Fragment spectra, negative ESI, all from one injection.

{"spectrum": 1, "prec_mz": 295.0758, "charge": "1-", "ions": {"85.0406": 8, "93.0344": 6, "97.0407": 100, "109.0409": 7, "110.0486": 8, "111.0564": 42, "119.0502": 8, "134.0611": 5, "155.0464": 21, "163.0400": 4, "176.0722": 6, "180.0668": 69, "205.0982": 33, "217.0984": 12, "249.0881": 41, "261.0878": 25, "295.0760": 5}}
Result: [M-H]- of C13H16N2O4S; a weak lead is O=C(O)C(Cc1ccc(O)cc1)NC(=O)C1CSCN1 or something close to it. Class: Carboxylic acids and derivatives. Observed at 677 s.
Peak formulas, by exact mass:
- 85.0406 = C3H5N2O-
- 93.0344 = C6H5O-
- 97.0407 = C4H5N2O- (loss of C9H10O3S)
- 109.0409 = C5H5N2O- (loss of C8H10O3S)
- 111.0564 = C5H7N2O- (loss of C8H8O3S)
- 119.0502 = C8H7O- (loss of C5H8N2O3S)
- 134.0611 = C8H8NO- (loss of C5H7NO3S)
- 155.0464 = C6H7N2O3- (loss of C7H8OS)
- 163.0400 = C9H7O3- (loss of C4H8N2OS)
- 176.0722 = C10H10NO2- (loss of C3H5NO2S)
- 180.0668 = C9H10NO3- (loss of C4H5NOS)
- 205.0982 = C11H13N2O2- (loss of C2H2O2S)
- 217.0984 = C12H13N2O2- (loss of CH2O2S)
- 249.0881 = C12H13N2O4- (loss of CH2S)
- 261.0878 = C13H13N2O4- (loss of H2S)
- 295.0760 = precursor
Candidates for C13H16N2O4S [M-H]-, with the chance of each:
- 41% O=C(O)C(Cc1ccc(O)cc1)NC(=O)C1CSCN1
- 59% other

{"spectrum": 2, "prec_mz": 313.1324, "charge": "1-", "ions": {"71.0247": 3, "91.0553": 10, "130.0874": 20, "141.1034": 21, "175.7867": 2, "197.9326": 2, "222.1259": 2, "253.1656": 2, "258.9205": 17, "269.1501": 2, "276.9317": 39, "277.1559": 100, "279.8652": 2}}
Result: [M+Cl]- of C15H22N2O3; a weak lead is H-Phe-Leu-OH, CC(C)CC(NC(=O)C(N)Cc1ccccc1)C(=O)O or something close to it. Class: Carboxylic acids and derivatives. Observed at 692 s.
Peak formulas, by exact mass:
- 91.0553 = C7H7-
- 130.0874 = C6H12NO2- (loss of C9H10ClNO)
- 141.1034 = C7H13N2O- (loss of C8H9ClO2)
- 277.1559 = C15H21N2O3- (loss of HCl)
Candidates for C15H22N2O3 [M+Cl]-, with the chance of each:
- 11% H-Phe-Leu-OH, CC(C)CC(NC(=O)C(N)Cc1ccccc1)C(=O)O
- 11% Phenylalanylisoleucine, CCC(C)C(NC(=O)C(N)Cc1ccccc1)C(=O)O
- 78% other

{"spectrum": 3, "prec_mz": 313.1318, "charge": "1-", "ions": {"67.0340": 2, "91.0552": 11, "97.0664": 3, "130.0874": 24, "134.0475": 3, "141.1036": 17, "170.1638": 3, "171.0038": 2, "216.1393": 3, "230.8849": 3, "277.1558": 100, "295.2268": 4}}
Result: [M+Cl]- of C15H22N2O3; a weak lead is H-Phe-Leu-OH, CC(C)CC(NC(=O)C(N)Cc1ccccc1)C(=O)O or something close to it. Class: Carboxylic acids and derivatives. Observed at 732 s.
Peak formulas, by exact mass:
- 91.0552 = C7H7-
- 130.0874 = C6H12NO2- (loss of C9H10ClNO)
- 141.1036 = C7H13N2O- (loss of C8H9ClO2)
- 277.1558 = C15H21N2O3- (loss of HCl)
Candidates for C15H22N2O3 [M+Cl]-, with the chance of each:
- 8% H-Phe-Leu-OH, CC(C)CC(NC(=O)C(N)Cc1ccccc1)C(=O)O
- 8% Phenylalanylisoleucine, CCC(C)C(NC(=O)C(N)Cc1ccccc1)C(=O)O
- 84% other

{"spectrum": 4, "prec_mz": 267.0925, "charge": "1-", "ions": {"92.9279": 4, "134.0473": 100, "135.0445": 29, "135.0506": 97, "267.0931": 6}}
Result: [M-H]- of C10H13N5O4, probably Adenosine, Nc1ncnc2c1ncn2C1OC(CO)C(O)C1O. The selected precursor is its M+1 isotope peak. Observed at 733 s.

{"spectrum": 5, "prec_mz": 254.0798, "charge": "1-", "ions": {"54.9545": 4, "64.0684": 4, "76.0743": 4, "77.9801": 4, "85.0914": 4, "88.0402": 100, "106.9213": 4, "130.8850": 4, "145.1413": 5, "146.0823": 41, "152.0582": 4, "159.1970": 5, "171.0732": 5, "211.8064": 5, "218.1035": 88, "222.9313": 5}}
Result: [M+Cl]- of C9H17NO5, probably pantothenic acid, CC(C)(CO)C(O)C(=O)NCCC(=O)O. Class: Organooxygen compounds. This ion alone may not settle the call. Observed at 740 s.
Peak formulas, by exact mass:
- 88.0402 = C3H6NO2- (loss of C6H11ClO3)
- 146.0823 = C6H12NO3- (*NC(=O)C(O)C(C)(C)CO)
- 218.1035 = C9H16NO5- (loss of HCl)

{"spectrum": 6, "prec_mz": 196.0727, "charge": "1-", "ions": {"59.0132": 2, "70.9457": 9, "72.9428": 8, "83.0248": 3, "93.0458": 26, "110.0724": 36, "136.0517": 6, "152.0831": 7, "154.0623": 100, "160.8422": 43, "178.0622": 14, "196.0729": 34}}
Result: [M-H]- of C8H11N3O3; a weak lead is N-Acetylhistidine, CC(=O)NC(Cc1cnc[nH]1)C(=O)O or something close to it. Observed at 761 s.
Peak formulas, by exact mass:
- 93.0458 = C5H5N2- (loss of C3H5NO3)
- 110.0724 = C5H8N3- (loss of C3H2O3)
- 136.0517 = C6H6N3O- (loss of C2H4O2)
- 152.0831 = C7H10N3O- (loss of CO2)
- 154.0623 = C6H8N3O2- (loss of C2H2O)
- 178.0622 = C8H8N3O2- (loss of H2O)
- 196.0729 = precursor
Candidates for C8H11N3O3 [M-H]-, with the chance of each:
- 44% N-Acetylhistidine, CC(=O)NC(Cc1cnc[nH]1)C(=O)O
- 56% other

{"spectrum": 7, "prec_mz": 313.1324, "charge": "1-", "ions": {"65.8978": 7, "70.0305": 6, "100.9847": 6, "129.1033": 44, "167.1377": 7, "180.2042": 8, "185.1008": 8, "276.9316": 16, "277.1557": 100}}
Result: [M+Cl]- of C15H22N2O3; probably H-Ile-Phe, CCC(C)C(N)C(=O)NC(Cc1ccccc1)C(=O)O or a near isomer. Class: Carboxylic acids and derivatives. This ion alone may not settle the call. Observed at 781 s.
Peak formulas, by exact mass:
- 70.0305 = C3H4NO-
- 129.1033 = C6H13N2O- (loss of C9H9ClO2)
- 277.1557 = C15H21N2O3- (loss of HCl)

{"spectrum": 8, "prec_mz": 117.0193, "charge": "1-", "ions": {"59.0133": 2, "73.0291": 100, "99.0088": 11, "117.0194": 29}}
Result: [M-H]- of C4H6O4, probably Succinic acid, O=C(O)CCC(=O)O. Observed at 808 s.
Peak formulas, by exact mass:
- 73.0291 = C3H5O2- (loss of CO2)
- 99.0088 = C4H3O3- (loss of H2O)
- 117.0194 = precursor
Candidates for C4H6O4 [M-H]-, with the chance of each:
- 78% Succinic acid, O=C(O)CCC(=O)O
- 22% other

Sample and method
Organism: Mus musculus
MS platform: Thermo Exactive Plus Orbitrap
Treatment: cystine starvation
Method: HILIC, negative mode
Material: bone marrow-derived macrophages
Time: 9 h
Genotype: wild type
This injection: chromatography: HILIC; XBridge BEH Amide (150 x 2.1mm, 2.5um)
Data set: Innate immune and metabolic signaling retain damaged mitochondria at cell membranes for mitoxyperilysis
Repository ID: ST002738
